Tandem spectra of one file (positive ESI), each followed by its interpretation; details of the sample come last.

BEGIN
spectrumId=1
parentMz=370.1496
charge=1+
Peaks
57.0707 -> 1127 = C4H9+
74.0971 -> 10000 = C4H12N+
95.0495 -> 371
127.0392 -> 431 = C6H7O3+
137.0587 -> 395
147.0800 -> 357
161.0961 -> 369
163.0747 -> 452
169.1022 -> 405 = C13H13+
173.0958 -> 432 = C12H13O+ loss of C5H11NO7
175.0757 -> 472 = C11H11O2+ loss of C6H13NO6
187.1116 -> 369
191.1060 -> 393
196.0966 -> 677 = C10H14NO3+ loss of C7H10O5
199.0759 -> 383
203.1068 -> 410 = C13H15O2+ loss of C4H9NO6
215.1063 -> 538 = C14H15O2+ loss of C3H9NO6
218.1207 -> 417
221.9611 -> 446
243.1008 -> 383
247.0968 -> 412 = C14H15O4+ loss of C3H9NO4
260.0924 -> 396
274.0722 -> 452 = C14H12NO5+ loss of C3H12O3
278.1046 -> 433
289.1070 -> 534 = C16H17O5+ loss of CH7NO3
292.1187 -> 420 = C15H18NO5+ loss of C2H6O3
306.1345 -> 436 = C16H20NO5+ loss of CH2O2 + H2O
307.1175 -> 692 = C16H19O6+ loss of CH5NO2
310.1303 -> 493
320.1140 -> 476 = C16H18NO6+ loss of CH6O2
334.0937 -> 403
335.1113 -> 566
335.1505 -> 575
338.1227 -> 454
352.1392 -> 540 = C17H22NO7+ loss of H2O
353.1236 -> 519 = C17H21O8+ loss of NH3
END
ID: Ion formula probably C17H24NO8+. RT 204 s.

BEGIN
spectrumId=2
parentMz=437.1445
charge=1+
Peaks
69.0341 -> 3185 = C4H5O+
74.0971 -> 10000
83.0494 -> 2117 = C5H7O+
95.0496 -> 2768 = C6H7O+
99.0443 -> 2103 = C5H7O2+
125.0601 -> 2244 = C7H9O2+
135.0815 -> 2049 = C9H11O+
137.0602 -> 2153 = C8H9O2+
153.0544 -> 2132 = C8H9O3+
157.1013 -> 2026 = C12H13+
159.0803 -> 2824 = C11H11O+
175.0746 -> 2521
175.1122 -> 1967 = C12H15O+
185.0967 -> 2155 = C13H13O+
187.0748 -> 2001
189.0891 -> 2051
199.1109 -> 2677
225.0901 -> 2207
239.1068 -> 3289 = C16H15O2+ loss of C5H10O8
253.0852 -> 2194
255.1012 -> 2412
255.1368 -> 2067
267.1382 -> 2391 = C18H19O2+ loss of C3H6O8
272.1308 -> 1962
285.1129 -> 2668 = C17H17O4+ loss of C4H8O6
299.1282 -> 2627 = C18H19O4+ loss of C3H6O6
303.1273 -> 2133
303.3396 -> 2228
313.1084 -> 2407 = C18H17O5+ loss of C3H8O5
327.1245 -> 2099 = C19H19O5+ loss of C2H6O5
331.1189 -> 2384 = C18H19O6+ loss of C3H6O4
345.1356 -> 3074
355.1176 -> 2076 = C20H19O6+ loss of CH6O4
373.1309 -> 3201
419.1384 -> 3126
419.1889 -> 2014
END
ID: Ion formula probably C21H25O10+. RT 202 s.

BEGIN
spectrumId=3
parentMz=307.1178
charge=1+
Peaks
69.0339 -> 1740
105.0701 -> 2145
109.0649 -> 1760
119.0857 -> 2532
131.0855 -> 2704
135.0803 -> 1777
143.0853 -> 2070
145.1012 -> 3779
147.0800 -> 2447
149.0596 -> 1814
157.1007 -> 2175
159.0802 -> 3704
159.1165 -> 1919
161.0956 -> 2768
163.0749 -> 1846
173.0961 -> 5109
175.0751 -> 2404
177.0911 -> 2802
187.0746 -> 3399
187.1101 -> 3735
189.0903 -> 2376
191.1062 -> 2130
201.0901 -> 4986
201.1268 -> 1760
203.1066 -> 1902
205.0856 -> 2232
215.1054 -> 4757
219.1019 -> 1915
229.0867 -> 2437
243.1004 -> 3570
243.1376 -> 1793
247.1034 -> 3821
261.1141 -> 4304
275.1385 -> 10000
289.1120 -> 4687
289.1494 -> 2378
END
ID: Precursor loses CH2O2 to 261.1141, C5H8O4 to 175.0751, C6H8O6 to 131.0855. Fragments with one fitting formula: 173.0961 C12H13O+, 145.1012 C11H13+, 135.0803 C9H11O+, 131.0855 C10H11+, 119.0857 C9H11+, 109.0649 C7H9O+, 105.0701 C8H9+, 69.0339 C4H5O+. RT 205 s.

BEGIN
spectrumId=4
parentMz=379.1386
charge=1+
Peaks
74.0971 -> 6595
105.0704 -> 3157 = C8H9+
109.0653 -> 3257 = C7H9O+
119.0855 -> 3127 = C9H11+
159.0805 -> 3926 = C11H11O+
161.0959 -> 3428 = C11H13O+
171.0800 -> 2970 = C12H11O+
171.1161 -> 3058
173.0960 -> 4474 = C12H13O+
175.0751 -> 3531 = C11H11O2+
185.0963 -> 4786 = C13H13O+ loss of C6H10O7
197.0964 -> 3030 = C14H13O+ loss of C5H10O7
199.0757 -> 3544 = C13H11O2+ loss of C6H12O6
199.1114 -> 4414 = C14H15O+ loss of C5H8O7
213.0912 -> 3670 = C14H13O2+ loss of C5H10O6
215.1072 -> 3644 = C14H15O2+ loss of C5H8O6
217.0854 -> 3437
227.1077 -> 6287 = C15H15O2+ loss of C4H8O6
231.1026 -> 3003 = C14H15O3+ loss of C5H8O5
241.0858 -> 3336 = C15H13O3+ loss of C4H10O5
241.1226 -> 3013 = C16H17O2+ loss of C3H6O6
243.1024 -> 3576 = C15H15O3+ loss of C4H8O5
245.0808 -> 3161 = C14H13O4+ loss of C5H10O4
245.1164 -> 3041
255.1023 -> 4333 = C16H15O3+ loss of C3H8O5
259.0964 -> 3086 = C15H15O4+ loss of C4H8O4
269.1172 -> 3471 = C17H17O3+ loss of C2H6O5
273.1134 -> 4850 = C16H17O4+ loss of C3H6O4
287.1305 -> 3325
301.1100 -> 3482
315.1239 -> 4820 = C18H19O5+ loss of CH2O2 + H2O
319.1248 -> 3471
333.1335 -> 4743 = C18H21O6+ loss of CH2O2
347.1600 -> 3768
361.1337 -> 6454
379.1385 -> 10000 = C19H23O8+ precursor
END
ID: Likely formula C19H22O8 ([M+H]+, ion C19H23O8+). RT 201 s.

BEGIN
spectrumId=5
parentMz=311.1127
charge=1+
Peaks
69.0340 -> 4175 = C4H5O+
74.0969 -> 4526
105.0700 -> 3819 = C8H9+
107.0857 -> 4254 = C8H11+
119.0856 -> 3789 = C9H11+ loss of C6H8O7
121.0647 -> 5147 = C8H9O+ loss of C7H10O6
124.0757 -> 3870
131.0854 -> 4521 = C10H11+ loss of C5H8O7
133.1011 -> 4573 = C10H13+ loss of C5H6O7
135.0802 -> 5090 = C9H11O+ loss of C6H8O6
145.1010 -> 4502 = C11H13+ loss of C4H6O7
147.0799 -> 5299 = C10H11O+ loss of C5H8O6
149.0595 -> 3914 = C9H9O2+ loss of C6H10O5
149.0964 -> 5667 = C10H13O+ loss of C5H6O6
159.0800 -> 6674 = C11H11O+ loss of C4H8O6
161.0964 -> 6015 = C11H13O+ loss of C4H6O6
163.0752 -> 6636 = C10H11O2+ loss of C5H8O5
173.0958 -> 6603 = C12H13O+ loss of C3H6O6
175.0751 -> 4023 = C11H11O2+ loss of C4H8O5
175.1113 -> 4246 = C12H15O+ loss of C3H4O6
177.0544 -> 3683 = C10H9O3+ loss of C5H10O4
177.0909 -> 7817 = C11H13O2+ loss of C4H6O5
187.0754 -> 5504 = C12H11O2+ loss of C3H8O5
189.0903 -> 3849
191.0696 -> 6478
191.1063 -> 4624 = C12H15O2+ loss of C3H4O5
201.0915 -> 6353 = C13H13O2+ loss of C2H6O5
205.0853 -> 10000
215.1065 -> 3587 = C14H15O2+ loss of CH4O5
219.0992 -> 7659
229.0850 -> 3786
233.0804 -> 4167
247.0952 -> 7779
265.1105 -> 5640
293.1021 -> 6636 = C15H17O6+ loss of H2O
311.1164 -> 4251 = C15H19O7+ precursor
END
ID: Likely formula C15H18O7 ([M+H]+, ion C15H19O7+). RT 195 s.

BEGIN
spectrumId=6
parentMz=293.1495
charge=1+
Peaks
72.0815 -> 671 = C4H10N+
105.0704 -> 753 = C8H9+ loss of C7H12N2O4
119.0858 -> 880 = C9H11+ loss of C6H10N2O4
122.0602 -> 1984 = C7H8NO+ loss of C8H13NO3
124.0760 -> 2910 = C7H10NO+ loss of C8H11NO3
131.0859 -> 1157 = C10H11+ loss of C5H10N2O4
133.1013 -> 804 = C10H13+ loss of C5H8N2O4
135.1169 -> 757 = C10H15+ loss of C5H6N2O4
136.0761 -> 970 = C8H10NO+ loss of C7H11NO3
145.1015 -> 1111 = C11H13+ loss of C4H8N2O4
147.0808 -> 751 = C10H11O+ loss of C5H10N2O3
157.1016 -> 1020 = C12H13+ loss of C3H8N2O4
159.0806 -> 1262 = C11H11O+ loss of C4H10N2O3
159.1165 -> 1145 = C12H15+ loss of C3H6N2O4
161.0961 -> 873 = C11H13O+ loss of C4H8N2O3
165.0915 -> 670 = C10H13O2+ loss of C5H8N2O2
173.0959 -> 1320 = C12H13O+ loss of C3H8N2O3
175.1119 -> 917 = C12H15O+ loss of C3H6N2O3
177.0908 -> 760 = C11H13O2+ loss of C4H8N2O2
187.0744 -> 1221
187.1115 -> 1077 = C13H15O+ loss of C2H6N2O3
201.0902 -> 1648
201.1251 -> 809
205.0855 -> 929 = C12H13O3+ loss of C3H8N2O
206.1182 -> 801 = C12H16NO2+ loss of C3H5NO2
219.1022 -> 768 = C13H15O3+ loss of C2H6N2O
229.0840 -> 869
230.1181 -> 685 = C14H16NO2+ loss of CH5NO2
233.0827 -> 826
247.0979 -> 1014 = C14H15O4+ loss of CH6N2
247.1438 -> 1016 = C14H19N2O2+ loss of CH2O2
248.1284 -> 1235 = C14H18NO3+ loss of CH3NO
263.1382 -> 817
275.0975 -> 891
275.1373 -> 1243
293.1495 -> 10000 = C15H21N2O4+ precursor
END
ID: Ion formula probably C15H21N2O4+. RT 192 s.

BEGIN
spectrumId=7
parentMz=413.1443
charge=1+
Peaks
69.0339 -> 1105 = C4H5O+
74.0970 -> 10000
75.1004 -> 997
85.0291 -> 945 = C4H5O2+
99.0445 -> 925 = C5H7O2+
109.0649 -> 1085 = C7H9O+
124.0753 -> 911
147.0806 -> 1063 = C10H11O+
149.0600 -> 1207 = C9H9O2+
157.1013 -> 1475 = C12H13+
159.0797 -> 1060
171.1181 -> 931 = C13H15+
175.0758 -> 1193 = C11H11O2+
179.0705 -> 903 = C10H11O3+
185.0963 -> 1091 = C13H13O+
201.0907 -> 1207 = C13H13O2+
203.1055 -> 1372
205.0858 -> 1185 = C12H13O3+
213.0909 -> 1129 = C14H13O2+
215.1066 -> 1251 = C14H15O2+ loss of C5H10O8
217.0862 -> 1076 = C13H13O3+ loss of C6H12O7
217.1230 -> 905 = C14H17O2+ loss of C5H8O8
217.9678 -> 2203
217.9938 -> 1057
225.0922 -> 1159 = C15H13O2+ loss of C4H12O8
229.0858 -> 992 = C14H13O3+ loss of C5H12O7
229.1220 -> 967 = C15H17O2+ loss of C4H8O8
231.0656 -> 932 = C13H11O4+ loss of C6H14O6
243.1017 -> 1411 = C15H15O3+ loss of C4H10O7
257.1167 -> 1400
271.0970 -> 1228 = C16H15O4+ loss of C3H10O6
303.0867 -> 1074 = C16H15O6+ loss of C3H10O4
303.1236 -> 1182 = C17H19O5+ loss of C2H6O5
317.1037 -> 1051 = C17H17O6+ loss of C2H8O4
331.1183 -> 1704 = C18H19O6+ loss of CH6O4
349.1300 -> 1588 = C18H21O7+ loss of CH2O2 + H2O
END
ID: Ion formula probably C19H25O10+. RT 193 s.

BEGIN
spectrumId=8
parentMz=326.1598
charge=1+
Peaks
74.0242 -> 4973 = C2H4NO2+
74.0971 -> 5449 = C4H12N+
80.0501 -> 4236 = C5H6N+
95.0860 -> 3340 = C7H11+
106.0657 -> 3489 = C7H8N+
119.0860 -> 2124 = C9H11+
133.1015 -> 2457 = C10H13+ loss of C6H11NO6
140.0708 -> 1615 = C7H10NO2+ loss of C9H14O4
147.0809 -> 2568 = C10H11O+ loss of C6H13NO5
157.1016 -> 1444 = C12H13+ loss of C4H11NO6
161.0962 -> 2032 = C11H13O+ loss of C5H11NO5
166.0863 -> 5508 = C9H12NO2+ loss of C7H12O4
173.0964 -> 1621 = C12H13O+ loss of C4H11NO5
174.1277 -> 2108 = C12H16N+ loss of C4H8O6
175.1117 -> 8179 = C12H15O+ loss of C4H9NO5
179.1064 -> 2216 = C11H15O2+ loss of C5H9NO4
185.0962 -> 1621 = C13H13O+ loss of C3H11NO5
202.1225 -> 9565 = C13H16NO+ loss of C3H8O5
203.1065 -> 7944 = C13H15O2+ loss of C3H9NO4
206.1173 -> 2155 = C12H16NO2+ loss of C4H8O4
207.1383 -> 1494 = C13H19O2+ loss of C3H5NO4
212.0915 -> 4104 = C10H14NO4+ loss of C6H10O2
220.0978 -> 1461 = C12H14NO3+ loss of C4H10O3
220.1325 -> 2162
230.1172 -> 2847 = C14H16NO2+ loss of C2H8O4
248.0920 -> 2612 = C13H14NO4+ loss of C3H10O2
248.1271 -> 2161
262.1095 -> 2346
262.1444 -> 6260 = C15H20NO3+ loss of CH2O2 + H2O
266.1029 -> 2090 = C13H16NO5+ loss of C3H8O
280.1198 -> 1537
280.1540 -> 10000
281.1021 -> 2617 = C14H17O6+ loss of C2H7N
308.1135 -> 2258
308.1501 -> 2925 = C16H22NO5+ loss of H2O
326.1604 -> 8037 = C16H24NO6+ precursor
END
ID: Likely formula C16H23NO6 ([M+H]+, ion C16H24NO6+). Likely class: Carboxylic acids and derivatives. RT 192 s.

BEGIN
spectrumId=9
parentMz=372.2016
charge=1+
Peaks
57.0706 -> 833 = C4H9+
59.0499 -> 479 = C3H7O+
69.0342 -> 406 = C4H5O+
70.0655 -> 469 = C4H8N+
74.0971 -> 10000 = C4H12N+
85.0288 -> 359
88.0399 -> 438 = C3H6NO2+
89.0603 -> 1096 = C4H9O2+
93.0707 -> 370
117.0549 -> 1675 = C5H9O3+
124.0754 -> 310
133.0861 -> 413 = C6H13O3+
135.0802 -> 307
147.0805 -> 498 = C10H11O+
157.1013 -> 367
163.0753 -> 371
187.1132 -> 377
189.0893 -> 318
203.1060 -> 319
219.8821 -> 715
231.1012 -> 303
245.1174 -> 536 = C15H17O3+ loss of C3H13NO4
273.1125 -> 525 = C16H17O4+ loss of C2H13NO3
277.1057 -> 354
291.1218 -> 486
309.0965 -> 355
309.1337 -> 349
319.1171 -> 461
337.1277 -> 654
END
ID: Ion formula probably C18H30NO7+. RT 195 s.

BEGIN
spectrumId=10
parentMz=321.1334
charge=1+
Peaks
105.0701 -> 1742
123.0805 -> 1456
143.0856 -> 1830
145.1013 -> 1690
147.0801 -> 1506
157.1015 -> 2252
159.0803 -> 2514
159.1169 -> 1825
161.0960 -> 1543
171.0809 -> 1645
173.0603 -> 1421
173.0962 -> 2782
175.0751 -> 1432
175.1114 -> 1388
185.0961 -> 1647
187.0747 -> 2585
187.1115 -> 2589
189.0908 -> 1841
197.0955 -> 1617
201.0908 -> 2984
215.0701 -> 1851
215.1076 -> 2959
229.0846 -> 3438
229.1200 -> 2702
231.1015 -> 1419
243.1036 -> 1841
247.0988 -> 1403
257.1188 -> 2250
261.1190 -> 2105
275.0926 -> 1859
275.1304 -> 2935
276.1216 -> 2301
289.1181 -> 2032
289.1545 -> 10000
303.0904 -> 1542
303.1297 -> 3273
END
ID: Precursor loses C2H6O to 275.0926, CH2O2 + H2O to 257.1188, C5H8O4 to 189.0908, C6H10O5 to 159.0803. Fragments with one fitting formula: 161.0960 C11H13O+, 159.1169 C12H15+, 159.0803 C11H11O+, 157.1015 C12H13+, 145.1013 C11H13+, 143.0856 C11H11+, 123.0805 C8H11O+, 105.0701 C8H9+. RT 196 s.

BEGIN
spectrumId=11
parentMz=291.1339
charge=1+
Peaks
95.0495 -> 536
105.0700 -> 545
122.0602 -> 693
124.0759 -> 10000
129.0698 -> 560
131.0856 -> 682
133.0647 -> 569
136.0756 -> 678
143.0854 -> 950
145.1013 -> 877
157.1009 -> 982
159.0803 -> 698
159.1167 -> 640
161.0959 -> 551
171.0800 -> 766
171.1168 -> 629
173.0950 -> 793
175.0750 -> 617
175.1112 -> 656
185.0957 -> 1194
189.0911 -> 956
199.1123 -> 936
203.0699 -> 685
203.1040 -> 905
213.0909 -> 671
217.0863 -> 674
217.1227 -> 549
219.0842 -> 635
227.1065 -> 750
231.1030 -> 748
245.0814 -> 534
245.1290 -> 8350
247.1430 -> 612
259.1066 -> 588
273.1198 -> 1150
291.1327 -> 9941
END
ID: Precursor loses CH2O2 to 245.1290. Tentative formulas, best first: C15H19N2O4+ 0.95. Top candidate: [M+H]+ of C15H18N2O4. Under C15H19N2O4+: assigned ions: 245.1290 C14H17N2O2+, 245.0814 C14H13O4+, 231.1030 C14H15O3+, 217.1227 C14H17O2+, 217.0863 C13H13O3+, 213.0909 C14H13O2+, 203.1040 C8H15N2O4+, 203.0699 C12H11O3+, 199.1123 C14H15O+, 189.0911 C12H13O2+, 185.0957 C13H13O+, 175.1112 C12H15O+, 175.0750 C11H11O2+, 171.1168 C13H15+, 171.0800 C12H11O+, 161.0959 C11H13O+, 159.1167 C12H15+, 159.0803 C11H11O+, 157.1009 C12H13+, 145.1013 C11H13+, 143.0854 C11H11+, 136.0756 C8H10NO+, 133.0647 C9H9O+, 131.0856 C10H11+, 129.0698 C10H9+, 124.0759 C7H10NO+, 122.0602 C7H8NO+, 105.0700 C8H9+, 95.0495 C6H7O+. RT 200 s.

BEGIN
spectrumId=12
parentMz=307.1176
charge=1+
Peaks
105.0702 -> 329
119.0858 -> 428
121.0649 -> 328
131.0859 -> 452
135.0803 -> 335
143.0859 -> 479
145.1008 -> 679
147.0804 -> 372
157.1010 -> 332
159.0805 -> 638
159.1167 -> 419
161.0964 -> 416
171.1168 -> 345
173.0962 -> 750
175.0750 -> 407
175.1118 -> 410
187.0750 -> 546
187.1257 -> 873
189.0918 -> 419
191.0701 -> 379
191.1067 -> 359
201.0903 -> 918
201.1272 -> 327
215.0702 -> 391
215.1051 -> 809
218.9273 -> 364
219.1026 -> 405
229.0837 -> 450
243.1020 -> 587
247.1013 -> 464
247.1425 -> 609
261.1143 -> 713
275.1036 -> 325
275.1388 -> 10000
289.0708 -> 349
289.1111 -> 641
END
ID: Ion formula C16H19O6+; adduct and structure open. Some main peaks are unassigned, so the spectrum may be mixed. RT 198 s.

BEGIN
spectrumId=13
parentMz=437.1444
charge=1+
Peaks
74.0971 -> 10000
75.1003 -> 2266
83.0495 -> 2818 = C5H7O+
95.0498 -> 2561 = C6H7O+
99.0445 -> 2836 = C5H7O2+
119.0857 -> 2431 = C9H11+
123.0443 -> 2869 = C7H7O2+
124.0755 -> 2893
133.0652 -> 2304 = C9H9O+
147.0802 -> 2486 = C10H11O+
187.0746 -> 2478
199.0757 -> 2300 = C13H11O2+
199.1117 -> 2531 = C14H15O+
213.0933 -> 2579
218.2599 -> 4303
225.0918 -> 3317 = C15H13O2+
226.7900 -> 2551
227.1069 -> 3818 = C15H15O2+
239.1070 -> 3458 = C16H15O2+ loss of C5H10O8
241.0869 -> 2341 = C15H13O3+ loss of C6H12O7
243.0658 -> 3293 = C14H11O4+ loss of C7H14O6
253.0844 -> 2645
265.1221 -> 2262 = C18H17O2+ loss of C3H8O8
267.1013 -> 2543 = C17H15O3+ loss of C4H10O7
269.0843 -> 2256
281.1157 -> 2382
299.0934 -> 4169
299.1296 -> 3011
309.1116 -> 2559
313.1078 -> 3716 = C18H17O5+ loss of C3H8O5
327.1247 -> 5008
355.1166 -> 4034
359.1143 -> 3476 = C19H19O7+ loss of C2H6O3
373.1279 -> 2820
419.1357 -> 5615 = C21H23O9+ loss of H2O
437.1402 -> 7196 = C21H25O10+ precursor
END
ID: Likely formula C21H24O10 ([M+H]+, ion C21H25O10+). RT 189 s.
Structure candidates for C21H24O10 [M+H]+, most likely first: 8% COC(=O)C12OCC34C(CC5C(C)=CC(=O)C(=O)C5(C)C3C(O)C1O)OC(=O)C(O)C24 (in silico); 4% CC(=C1CC(C2(O)CC(O)OC2=O)OC1=O)C1(C)OC2(O)CCC=C3C(=O)OC1C32C; 88% other

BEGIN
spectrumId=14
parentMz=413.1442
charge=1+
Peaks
57.0706 -> 1216 = C4H9+
69.0340 -> 1085 = C4H5O+
74.0970 -> 10000
75.1003 -> 1292
83.0496 -> 1237 = C5H7O+
99.0446 -> 1225 = C5H7O2+
109.0651 -> 1108 = C7H9O+
119.0856 -> 1038 = C9H11+
123.0446 -> 1062 = C7H7O2+
137.0599 -> 1147 = C8H9O2+
147.0805 -> 1624 = C10H11O+
173.0973 -> 1074 = C12H13O+
175.0759 -> 1462 = C11H11O2+
187.0762 -> 1466 = C12H11O2+
189.0912 -> 1195 = C12H13O2+
199.1120 -> 1135 = C14H15O+
201.0917 -> 1092 = C13H13O2+
203.1064 -> 1217 = C13H15O2+
205.0864 -> 1121 = C12H13O3+
211.1124 -> 1019 = C15H15O+
219.1015 -> 1180 = C13H15O3+ loss of C6H10O7
220.0540 -> 1274
227.1070 -> 1268 = C15H15O2+ loss of C4H10O8
229.0865 -> 1257 = C14H13O3+ loss of C5H12O7
231.1033 -> 1490
239.1080 -> 1122 = C16H15O2+ loss of C3H10O8
243.1017 -> 1050 = C15H15O3+ loss of C4H10O7
247.0969 -> 1304 = C14H15O4+ loss of C5H10O6
257.1200 -> 1240
271.0978 -> 1764 = C16H15O4+ loss of C3H10O6
275.0913 -> 1036 = C15H15O5+ loss of C4H10O5
289.1090 -> 1210
303.1242 -> 1124 = C17H19O5+ loss of C2H6O5
331.1183 -> 1229 = C18H19O6+ loss of CH6O4
345.0943 -> 1113
349.1292 -> 1160 = C18H21O7+ loss of CH2O2 + H2O
END
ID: Ion formula probably C19H25O10+. RT 202 s.

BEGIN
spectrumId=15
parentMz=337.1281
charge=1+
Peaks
74.0968 -> 3133
95.0493 -> 3198 = C6H7O+
109.0647 -> 3989 = C7H9O+
119.0855 -> 3597 = C9H11+
143.0854 -> 3655 = C11H11+ loss of C6H10O7
145.1007 -> 4634 = C11H13+ loss of C6H8O7
147.0801 -> 3555 = C10H11O+ loss of C7H10O6
157.1015 -> 4692 = C12H13+ loss of C5H8O7
159.0802 -> 5181 = C11H11O+ loss of C6H10O6
159.1163 -> 3546 = C12H15+ loss of C5H6O7
161.0960 -> 4926 = C11H13O+ loss of C6H8O6
171.0797 -> 4010
173.0966 -> 4188 = C12H13O+ loss of C5H8O6
175.0755 -> 5260 = C11H11O2+ loss of C6H10O5
185.0958 -> 5960 = C13H13O+ loss of C4H8O6
187.0747 -> 3395
187.1120 -> 4617 = C13H15O+ loss of C4H6O6
189.0902 -> 5988
199.1109 -> 4028
203.0699 -> 4045 = C12H11O3+ loss of C5H10O4
203.1059 -> 5608
213.0897 -> 4675
217.0833 -> 4801
217.1221 -> 3379 = C14H17O2+ loss of C3H4O5
227.1064 -> 4949 = C15H15O2+ loss of C2H6O5
231.0995 -> 6484
245.1179 -> 6136 = C15H17O3+ loss of C2H4O4
255.1006 -> 3402
259.0981 -> 4805 = C15H15O4+ loss of C2H6O3
273.1162 -> 10000
277.1147 -> 4100
291.1250 -> 6410
301.1087 -> 3344 = C17H17O5+ loss of 2 H2O
305.1111 -> 5278
319.1228 -> 7792
319.2090 -> 3697
END
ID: Likely formula C17H20O7 ([M+H]+, ion C17H21O7+). A better scan would help confirm this. RT 201 s.

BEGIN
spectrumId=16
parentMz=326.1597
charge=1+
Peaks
74.0244 -> 1672 = C2H4NO2+
74.0970 -> 2625 = C4H12N+
80.0500 -> 2842 = C5H6N+
88.0400 -> 1149 = C3H6NO2+
95.0859 -> 2996 = C7H11+
106.0654 -> 916 = C7H8N+
108.0810 -> 1526 = C7H10N+
119.0858 -> 961 = C9H11+
123.0806 -> 1451 = C8H11O+
126.0551 -> 1469 = C6H8NO2+
133.1014 -> 996 = C10H13+ loss of C6H11NO6
140.0703 -> 1146 = C7H10NO2+ loss of C9H14O4
146.0962 -> 955 = C10H12N+ loss of C6H12O6
157.1014 -> 911 = C12H13+ loss of C4H11NO6
161.0961 -> 1641 = C11H13O+ loss of C5H11NO5
166.0865 -> 1782 = C9H12NO2+ loss of C7H12O4
170.0448 -> 1172 = C7H8NO4+ loss of C9H16O2
173.0969 -> 959 = C12H13O+ loss of C4H11NO5
174.1274 -> 2266 = C12H16N+ loss of C4H8O6
175.1118 -> 1826 = C12H15O+ loss of C4H9NO5
181.1098 -> 1110 = C10H15NO2+•
185.0960 -> 910 = C13H13O+ loss of C3H11NO5
190.1217 -> 913
202.1226 -> 10000 = C13H16NO+ loss of C3H8O5
203.1064 -> 1865 = C13H15O2+ loss of C3H9NO4
206.1173 -> 2922 = C12H16NO2+ loss of C4H8O4
214.1067 -> 1375
220.1329 -> 2703 = C13H18NO2+ loss of C3H6O4
230.1173 -> 2313 = C14H16NO2+ loss of C2H8O4
234.1483 -> 1153
248.1282 -> 2065 = C14H18NO3+ loss of C2H6O3
262.1434 -> 7612
276.1230 -> 1094 = C15H18NO4+ loss of CH6O2
280.1542 -> 8203 = C15H22NO4+ loss of CH2O2
308.1492 -> 2734 = C16H22NO5+ loss of H2O
326.1609 -> 4514 = C16H24NO6+ precursor
END
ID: Likely formula C16H23NO6 ([M+H]+, ion C16H24NO6+). Likely class: Carboxylic acids and derivatives. RT 205 s.

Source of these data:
Source given for the study: environmental samples
Mass spectrometer: Q Exactive HF
Preparation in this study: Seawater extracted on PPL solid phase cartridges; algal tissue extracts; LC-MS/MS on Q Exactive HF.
Extract: PPL solid phase extraction
Material: seawater dissolved organic matter
Setting: kelp forest site 2
Water position: Benthos
Data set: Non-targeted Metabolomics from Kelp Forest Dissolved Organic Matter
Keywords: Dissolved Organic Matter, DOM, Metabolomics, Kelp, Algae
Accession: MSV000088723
